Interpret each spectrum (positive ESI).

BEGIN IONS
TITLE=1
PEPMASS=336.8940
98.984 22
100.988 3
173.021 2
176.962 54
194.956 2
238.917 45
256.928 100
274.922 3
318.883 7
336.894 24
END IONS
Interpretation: Reads as inorganic or metal-containing ion. Confidence 0.80. Observed at 4.0 min.

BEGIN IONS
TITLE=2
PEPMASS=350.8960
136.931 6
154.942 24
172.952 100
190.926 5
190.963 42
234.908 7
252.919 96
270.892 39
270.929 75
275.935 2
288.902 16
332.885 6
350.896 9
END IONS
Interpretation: Reads as inorganic or metal-containing ion. Confidence 0.80. Observed at 4.0 min.

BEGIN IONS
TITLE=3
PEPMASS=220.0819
82.065 3
84.045 4
85.065 6 C5H9O+
86.060 23 C4H8NO+
90.055 4
110.060 4
113.023 3
114.055 8 C5H8NO2+
128.071 22 C6H10NO2+ (C2H4O4 lost)
132.066 100 C5H10NO3+ (C3H4O3 lost)
156.066 3
174.077 7 C7H12NO4+ (CH2O2 lost)
184.061 2
192.066 3
196.933 4
202.071 6 C8H12NO5+ (H2O lost)
202.107 4
220.082 4 C8H14NO6+ precursor
END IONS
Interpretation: Likely 2-(1-carboxyethylamino)pentanedioic acid, CC(NC(CCC(=O)O)C(=O)O)C(=O)O (C8H13NO6, [M+H]+). Class: Carboxylic acids and derivatives. Confidence 0.76. Observed at 4.0 min.
Structure candidates for C8H13NO6 [M+H]+, most likely first: 2-(1-carboxyethylamino)pentanedioic acid, CC(NC(CCC(=O)O)C(=O)O)C(=O)O, p=0.76 | 2-(1-carboxypropan-2-ylamino)butanedioic acid, CC(CC(=O)O)NC(CC(=O)O)C(=O)O, p=0.04 | not listed, p=0.20

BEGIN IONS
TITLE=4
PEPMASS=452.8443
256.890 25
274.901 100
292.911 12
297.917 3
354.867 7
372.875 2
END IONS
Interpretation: Reads as inorganic or metal-containing ion. Confidence 0.80. Observed at 4.0 min.

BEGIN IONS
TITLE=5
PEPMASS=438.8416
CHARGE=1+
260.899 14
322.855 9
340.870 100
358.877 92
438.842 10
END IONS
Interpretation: Reads as inorganic or metal-containing ion. Confidence 0.80. Observed at 4.1 min.

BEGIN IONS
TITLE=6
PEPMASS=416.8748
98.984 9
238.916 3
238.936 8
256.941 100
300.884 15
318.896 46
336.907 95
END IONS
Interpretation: Reads as inorganic or metal-containing ion. Confidence 0.80. Observed at 4.1 min.

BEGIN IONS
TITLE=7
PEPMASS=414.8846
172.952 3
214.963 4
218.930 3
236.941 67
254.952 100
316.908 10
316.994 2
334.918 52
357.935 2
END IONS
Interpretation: Reads as inorganic or metal-containing ion. Confidence 0.80. Observed at 4.1 min.

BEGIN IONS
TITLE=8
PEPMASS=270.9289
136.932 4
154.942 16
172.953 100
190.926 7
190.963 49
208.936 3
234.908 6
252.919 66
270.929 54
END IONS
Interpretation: Reads as inorganic or metal-containing ion. Confidence 0.80. Observed at 4.1 min.

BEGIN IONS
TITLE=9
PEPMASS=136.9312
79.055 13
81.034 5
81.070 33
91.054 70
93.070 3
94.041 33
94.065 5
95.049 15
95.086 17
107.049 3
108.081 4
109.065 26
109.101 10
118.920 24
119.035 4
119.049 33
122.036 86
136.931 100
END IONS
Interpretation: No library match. No confident formula. Precursor loses H2O to 118.920. Observed at 4.1 min.

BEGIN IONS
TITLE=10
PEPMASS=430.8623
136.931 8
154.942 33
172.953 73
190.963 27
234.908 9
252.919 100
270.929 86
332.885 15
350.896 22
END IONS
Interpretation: Reads as inorganic or metal-containing ion. Confidence 0.80. Observed at 4.1 min.

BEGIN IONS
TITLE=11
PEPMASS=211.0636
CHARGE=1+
73.029 12 C3H5O2+
74.990 6 C2H3OS+
87.026 11 C4H7S+
89.023 10 C3H5O3+
93.001 13 C2H5O2S+
102.985 5 C3H3O2S+
105.037 21 C4H9OS+
120.995 73 C3H5O3S+ (C4H10O2 lost)
121.032 6 C4H9O2S+ (C3H6O3 lost)
147.048 12 C6H11O2S+ (CH2O2 + H2O lost)
166.026 4
167.070 11
175.042 4 C7H11O3S+ (2 H2O lost)
183.065 4
187.917 89
193.053 61 C7H13O4S+ (H2O lost)
205.927 100
211.063 19 C7H15O5S+ precursor
END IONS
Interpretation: Ion C7H15O5S+, likely [M+H]+ of C7H14O5S; structure open. Confidence 0.88. Observed at 4.1 min.

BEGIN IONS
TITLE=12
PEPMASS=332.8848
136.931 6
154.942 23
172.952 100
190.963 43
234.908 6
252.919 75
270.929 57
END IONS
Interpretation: Reads as inorganic or metal-containing ion. Confidence 0.80. Observed at 4.1 min.

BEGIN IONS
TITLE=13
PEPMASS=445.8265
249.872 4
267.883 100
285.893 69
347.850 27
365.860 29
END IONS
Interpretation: Reads as inorganic or metal-containing ion. Confidence 0.80. Observed at 4.1 min.

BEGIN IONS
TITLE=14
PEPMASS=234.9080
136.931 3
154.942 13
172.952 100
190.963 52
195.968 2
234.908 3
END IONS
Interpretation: Reads as inorganic or metal-containing ion. Confidence 0.80. Observed at 4.2 min.

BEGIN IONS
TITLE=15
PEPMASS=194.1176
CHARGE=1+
107.049 12 C7H7O+ (C4H9NO lost)
108.045 2
135.044 100 C8H7O2+ (C3H9N lost)
148.076 4 C9H10NO+ (C2H6O lost)
166.086 3
170.914 7
188.925 32
194.118 98 C11H16NO2+ precursor
END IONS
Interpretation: Tentatively (4-carboxyphenyl)methyl-trimethylazanium, C[N+](C)(C)Cc1ccc(C(=O)O)cc1 (C11H16NO2, [M]+). Confidence 0.52. Observed at 4.2 min.
Structure candidates for C11H16NO2 [M]+, most likely first: (4-carboxyphenyl)methyl-trimethylazanium, C[N+](C)(C)Cc1ccc(C(=O)O)cc1, p=0.52 | (3-carboxyphenyl)methyl-trimethylazanium, C[N+](C)(C)Cc1cccc(C(=O)O)c1, p=0.03 | not listed, p=0.45

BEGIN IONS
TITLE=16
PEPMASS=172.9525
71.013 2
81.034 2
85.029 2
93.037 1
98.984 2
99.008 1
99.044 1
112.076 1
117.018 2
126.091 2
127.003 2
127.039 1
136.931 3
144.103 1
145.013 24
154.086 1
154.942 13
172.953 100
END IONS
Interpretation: Reads as iron adduct ion (FeC2H3N3O3+). A better scan would help confirm this. Confidence 0.86. Observed at 4.2 min.

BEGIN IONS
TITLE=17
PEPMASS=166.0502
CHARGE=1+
80.050 2 C5H6N+ (C3H2O3 lost)
95.049 10 C6H7O+ (C2HNO2 lost)
103.054 1
107.049 1 C7H7O+ (CHNO2 lost)
108.045 4 C6H6NO+ (C2H2O2 lost)
110.060 11 C6H8NO+ (C2O2 lost)
120.081 20
122.060 4 C7H8NO+ (CO2 lost)
123.044 4 C7H7O2+ (HNCO lost)
136.076 1
138.055 7 C7H8NO2+ (CO lost)
138.092 2
142.967 2
148.039 12 C8H6NO2+ (H2O lost)
148.076 2
151.027 5 C7H5NO3+•
151.039 1
166.050 100 C8H8NO3+ precursor
END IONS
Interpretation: Ion C8H8NO3+, likely [M+H]+ of C8H7NO3; structure open. Confidence 0.86. Observed at 4.2 min.
Structure candidates for C8H7NO3 [M+H]+, most likely first: Coixol, COc1ccc2nc(O)oc2c1, p=0.45 | 5-methoxy-3H-1,3-benzoxazol-2-one, COc1ccc2oc(=O)[nH]c2c1, p=0.11 | not listed, p=0.44

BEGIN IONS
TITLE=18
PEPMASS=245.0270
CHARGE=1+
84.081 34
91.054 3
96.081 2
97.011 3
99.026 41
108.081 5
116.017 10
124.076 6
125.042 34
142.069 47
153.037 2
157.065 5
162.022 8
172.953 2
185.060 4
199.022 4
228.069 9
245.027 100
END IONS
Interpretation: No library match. No confident formula. Low-mass fragments fit 91.054 C7H7+. Observed at 4.2 min.

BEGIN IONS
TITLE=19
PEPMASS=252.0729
99.008 3
104.107 14
121.051 3
132.102 2
135.067 3
136.062 71 C5H6N5+
148.062 15 C6H6N5+
154.942 3
160.062 3
162.078 87 C7H8N5+ (C2H2O4 lost)
172.953 23
188.057 48 C8H6N5O+ (CH2O2 + H2O lost)
190.963 10
192.052 38 C7H6N5O2+ (C2H4O2 lost)
206.068 18 C8H8N5O2+ (CH2O2 lost)
216.052 3
234.063 22 C9H8N5O3+ (H2O lost)
252.073 100 C9H10N5O4+ precursor
END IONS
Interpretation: Tentatively 2-(9H-purin-6-ylamino)butanedioic acid, O=C(O)CC(Nc1ncnc2[nH]cnc12)C(=O)O (C9H9N5O4, [M+H]+). Confidence 0.59. Observed at 4.3 min.
Structure candidates for C9H9N5O4 [M+H]+, most likely first: 2-(9H-purin-6-ylamino)butanedioic acid, O=C(O)CC(Nc1ncnc2[nH]cnc12)C(=O)O, p=0.59 | not listed, p=0.41

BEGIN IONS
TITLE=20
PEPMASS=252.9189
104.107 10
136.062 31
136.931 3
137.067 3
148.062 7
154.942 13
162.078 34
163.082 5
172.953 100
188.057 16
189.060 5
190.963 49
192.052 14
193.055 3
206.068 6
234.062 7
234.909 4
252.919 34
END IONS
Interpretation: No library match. No confident formula. Precursor loses HPO3 to 172.953, H3PO4 to 154.942. Observed at 4.3 min.

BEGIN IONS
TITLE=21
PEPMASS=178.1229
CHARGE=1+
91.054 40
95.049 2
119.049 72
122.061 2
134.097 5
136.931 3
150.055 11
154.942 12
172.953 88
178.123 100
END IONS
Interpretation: The ion is C11H16NO+. Observed at 4.3 min.

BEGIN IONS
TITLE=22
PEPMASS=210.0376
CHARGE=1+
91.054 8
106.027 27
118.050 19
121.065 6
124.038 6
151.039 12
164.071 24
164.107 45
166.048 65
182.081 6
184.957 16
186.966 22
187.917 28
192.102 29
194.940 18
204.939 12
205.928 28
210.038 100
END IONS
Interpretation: Ion C7H9NNaO5+, likely [M+Na]+ of C7H9NO5; structure open. Observed at 4.4 min.

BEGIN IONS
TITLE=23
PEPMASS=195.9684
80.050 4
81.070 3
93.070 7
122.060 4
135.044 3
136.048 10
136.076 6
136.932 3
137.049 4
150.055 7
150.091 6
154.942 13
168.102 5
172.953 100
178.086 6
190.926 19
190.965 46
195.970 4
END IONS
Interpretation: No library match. No confident formula. Observed at 4.4 min.

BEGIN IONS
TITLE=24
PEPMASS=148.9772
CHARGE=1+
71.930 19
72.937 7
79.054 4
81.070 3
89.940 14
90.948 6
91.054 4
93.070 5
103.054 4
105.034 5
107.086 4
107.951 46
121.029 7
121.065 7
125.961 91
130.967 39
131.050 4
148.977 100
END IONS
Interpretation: Reads as iron adduct ion (FeC2H7NO3+). Confidence 0.97. Observed at 4.5 min.

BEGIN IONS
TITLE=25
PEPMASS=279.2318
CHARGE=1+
79.055 8 C6H7+
81.070 100 C6H9+
83.086 4 C6H11+
93.070 16 C7H9+
95.049 3
95.086 84 C7H11+
107.086 9 C8H11+
109.101 60 C8H13+
121.101 10 C9H13+
123.117 37 C9H15+
131.085 7 C10H11+
135.117 7 C10H15+
137.133 10 C10H17+
149.024 15
166.053 4
173.133 4
219.058 55
279.232 42 C18H31O2+ precursor
END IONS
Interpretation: The ion is C18H31O2+. Confidence 1.00. Observed at 4.5 min.

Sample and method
Species named by the depositors: Solanum lycopersicum
Acquired on: Q Exactive
Preparation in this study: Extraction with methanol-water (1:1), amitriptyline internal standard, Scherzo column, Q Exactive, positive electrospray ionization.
Material: soil
Method: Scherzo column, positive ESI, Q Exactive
Extract: methanol-water (1:1)
Title: Tomato Endophyte Positive Mode
